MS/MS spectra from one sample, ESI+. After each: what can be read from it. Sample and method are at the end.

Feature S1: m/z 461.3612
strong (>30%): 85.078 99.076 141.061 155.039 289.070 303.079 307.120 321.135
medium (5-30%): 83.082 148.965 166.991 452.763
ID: Ion formula probably C29H49O4+. This scan alone may not settle the call. Much of the strong signal is not assigned to this ion. Observed at 15.9 min.

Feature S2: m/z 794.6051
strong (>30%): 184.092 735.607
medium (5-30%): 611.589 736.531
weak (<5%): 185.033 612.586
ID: Ion formula probably C46H85NO7P+. This scan alone may not settle the call. Much of the strong signal is not assigned to this ion. Observed at 19.8 min.

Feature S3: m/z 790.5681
strong (>30%): 146.982 [C2H5NaO4P+] 607.506 731.498 [C41H73NaO7P+ loss of C3H9N]
medium (5-30%): 585.524 586.527 608.509 732.503 790.573 [C44H82NNaO7P+ precursor]
ID: Ion C44H82NNaO7P+, likely [M+Na]+ of C44H82NO7P; structure open. Class: Glycerophospholipids. Confidence 0.74. Observed at 19.8 min.

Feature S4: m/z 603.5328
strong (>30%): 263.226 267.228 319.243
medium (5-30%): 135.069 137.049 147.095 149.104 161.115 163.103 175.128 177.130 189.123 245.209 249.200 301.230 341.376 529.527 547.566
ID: Ion formula probably C39H71O4+. Observed at 17.2 min.

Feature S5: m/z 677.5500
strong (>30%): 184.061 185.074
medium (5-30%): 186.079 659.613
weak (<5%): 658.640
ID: Reads as inorganic or metal-containing ion. This scan alone may not settle the call. Confidence 0.72. Observed at 15.8 min.

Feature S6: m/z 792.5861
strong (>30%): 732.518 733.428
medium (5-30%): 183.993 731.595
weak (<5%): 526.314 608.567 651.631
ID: Ion formula probably C46H83NO7P+. This scan alone may not settle the call. Much of the strong signal is not assigned to this ion. Observed at 19.8 min.

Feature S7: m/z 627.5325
strong (>30%): 341.305 [C21H41O3+] 627.535 [C41H71O4+ precursor]
medium (5-30%): 91.054 [C7H7+] 93.070 [C7H9+] 95.085 [C7H11+] 97.101 [C7H13+] 105.070 [C8H9+] 107.085 [C8H11+] 109.101 [C8H13+] 117.070 [C9H9+] 119.086 [C9H11+] 121.101 [C9H13+] 123.117 [C9H15+] 131.086 [C10H11+] 133.101 [C10H13+] 147.117 [C11H15+] 203.179 [C15H23+] 395.316 [C24H43O4+]
ID: Ion formula probably C41H71O4+. Observed at 17.1 min.

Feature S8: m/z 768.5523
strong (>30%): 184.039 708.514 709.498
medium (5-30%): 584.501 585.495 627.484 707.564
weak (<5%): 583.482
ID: Ion formula probably C43H79NO8P+. Observed at 17.7 min.

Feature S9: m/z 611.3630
strong (>30%): 499.240 [C32H36O3P+]
medium (5-30%): 443.177 [C28H28O3P+] 555.302 [C36H44O3P+ loss of C4H8]
ID: Ion formula probably C40H52O3P+. Class: Benzene and substituted derivatives. Confidence 0.66. Observed at 16.3 min.
Structure candidates for C40H51O3P [M+H]+, most likely first: 10% CC(C)(C)c1ccc(OP(Oc2ccc(-c3ccccc3)cc2)Oc2ccc(C(C)(C)C)cc2C(C)(C)C)c(C(C)(C)C)c1 (in silico) | 90% something else

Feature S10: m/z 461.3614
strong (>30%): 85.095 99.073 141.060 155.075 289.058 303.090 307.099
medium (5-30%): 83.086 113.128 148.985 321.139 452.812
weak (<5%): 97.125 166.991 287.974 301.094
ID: Ion formula probably C29H49O4+. This scan alone may not settle the call. Much of the strong signal is not assigned to this ion. Observed at 16.4 min.

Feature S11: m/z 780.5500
strong (>30%): 146.982 [C2H5NaO4P+] 575.504 597.486 721.479 [C39H71NaO8P+ loss of C3H9N] 780.552 [C42H80NNaO8P+ precursor]
medium (5-30%): 184.073 576.507 598.489 722.483
weak (<5%): 465.238
ID: Tentatively the lipid PC 34:2 (C42H80NO8P, [M+Na]+). Confidence 0.60. Observed at 18.9 min.

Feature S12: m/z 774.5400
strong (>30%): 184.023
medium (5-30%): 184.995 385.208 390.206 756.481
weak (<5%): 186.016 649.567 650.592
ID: Ion formula probably C45H77NO7P+. Observed at 19.8 min.

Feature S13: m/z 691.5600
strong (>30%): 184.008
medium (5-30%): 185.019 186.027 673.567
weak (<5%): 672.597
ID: Reads as inorganic or metal-containing ion. This scan alone may not settle the call. Confidence 0.78. Observed at 17.1 min.

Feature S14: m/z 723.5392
strong (>30%): 540.476 664.469 [C36H68NNaO6P+ loss of C3H9N]
medium (5-30%): 146.982 [C2H5NaO4P+] 541.479 665.471
weak (<5%): 500.483 518.494 723.542 [C39H77N2NaO6P+ precursor]
ID: Tentatively the lipid SM 34:2;O2 (C39H77N2O6P, [M+Na]+). Confidence 0.53. Observed at 16.1 min.

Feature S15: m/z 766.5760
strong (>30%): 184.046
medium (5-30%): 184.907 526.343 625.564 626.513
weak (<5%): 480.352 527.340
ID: Ion formula probably C44H81NO7P+. This scan alone may not settle the call. Observed at 19.5 min.

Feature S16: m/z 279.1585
strong (>30%): 149.023 [C8H5O3+]
medium (5-30%): 262.180
ID: Ion C16H23O4+, likely [M+H]+ of C16H22O4; structure open. Class: Benzene and substituted derivatives. Confidence 0.98. Observed at 16.2 min.
Structure candidates for C16H22O4 [M+H]+, most likely first: 30% Dibutyl phthalate, CCCCOC(=O)c1ccccc1C(=O)OCCCC | 11% Diisobutyl phthalate, CC(C)COC(=O)c1ccccc1C(=O)OCC(C)C | 7% MEHP, CCCCC(CC)COC(=O)c1ccccc1C(=O)O | 5% Octyl hydrogen phthalate, CCCCCCCCOC(=O)c1ccccc1C(=O)O | 47% something else

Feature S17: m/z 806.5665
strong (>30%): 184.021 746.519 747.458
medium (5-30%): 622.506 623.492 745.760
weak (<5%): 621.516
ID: Ion formula probably C46H81NO8P+. This scan alone may not settle the call. Observed at 17.4 min.

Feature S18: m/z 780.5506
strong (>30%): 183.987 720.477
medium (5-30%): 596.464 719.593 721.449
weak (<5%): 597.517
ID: Ion formula probably C44H79NO8P+. This scan alone may not settle the call. Observed at 16.9 min.

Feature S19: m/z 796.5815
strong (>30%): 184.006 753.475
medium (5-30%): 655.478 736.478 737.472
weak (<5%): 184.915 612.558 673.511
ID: Ion formula probably C45H83NO8P+. This scan alone may not settle the call. Observed at 19.7 min.

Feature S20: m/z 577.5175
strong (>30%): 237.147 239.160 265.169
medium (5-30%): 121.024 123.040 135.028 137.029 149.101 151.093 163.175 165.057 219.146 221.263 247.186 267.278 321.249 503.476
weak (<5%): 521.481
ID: Composition C37H69O4+; not identified further. This scan alone may not settle the call. Observed at 16.7 min.

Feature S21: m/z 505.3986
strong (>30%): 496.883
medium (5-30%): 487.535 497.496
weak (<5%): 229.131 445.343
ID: Ion formula probably C30H53N2O4+. This scan alone may not settle the call. Much of the strong signal is not assigned to this ion. Observed at 17.6 min.

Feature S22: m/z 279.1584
strong (>30%): 149.023 [C8H5O3+]
medium (5-30%): 262.180
ID: Ion C16H23O4+, likely [M+H]+ of C16H22O4; structure open. Class: Benzene and substituted derivatives. Confidence 0.77. Observed at 15.8 min.
Structure candidates for C16H22O4 [M+H]+, most likely first: 27% Dibutyl phthalate, CCCCOC(=O)c1ccccc1C(=O)OCCCC | 8% Diisobutyl phthalate, CC(C)COC(=O)c1ccccc1C(=O)OCC(C)C | 6% Octyl hydrogen phthalate, CCCCCCCCOC(=O)c1ccccc1C(=O)O | 59% something else

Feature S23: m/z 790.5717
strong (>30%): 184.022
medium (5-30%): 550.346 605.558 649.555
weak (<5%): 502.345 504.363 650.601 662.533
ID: Ion formula probably C46H81NO7P+. Observed at 19.1 min.

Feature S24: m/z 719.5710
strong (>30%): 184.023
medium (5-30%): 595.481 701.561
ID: Ion formula probably C39H80N2O7P+. This scan alone may not settle the call. Observed at 17.4 min.

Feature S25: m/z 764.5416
strong (>30%): 194.945 570.550 592.541 [C34H75NO4P+]
medium (5-30%): 569.709 591.762 610.556
weak (<5%): 176.940 448.302 522.301
ID: Ion formula probably C40H79NO10P+. This scan alone may not settle the call. Confidence 0.71. Observed at 16.0 min.

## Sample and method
Source: Homo sapiens
Instrument: LTQ Velos ETD
Study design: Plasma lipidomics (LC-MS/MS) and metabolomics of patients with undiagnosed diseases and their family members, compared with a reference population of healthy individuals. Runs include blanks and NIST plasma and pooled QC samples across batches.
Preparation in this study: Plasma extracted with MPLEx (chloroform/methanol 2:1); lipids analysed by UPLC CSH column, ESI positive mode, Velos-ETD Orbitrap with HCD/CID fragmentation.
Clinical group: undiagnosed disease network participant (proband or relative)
Material: blood plasma
Method: LC-MS/MS lipidomics, positive mode
Project: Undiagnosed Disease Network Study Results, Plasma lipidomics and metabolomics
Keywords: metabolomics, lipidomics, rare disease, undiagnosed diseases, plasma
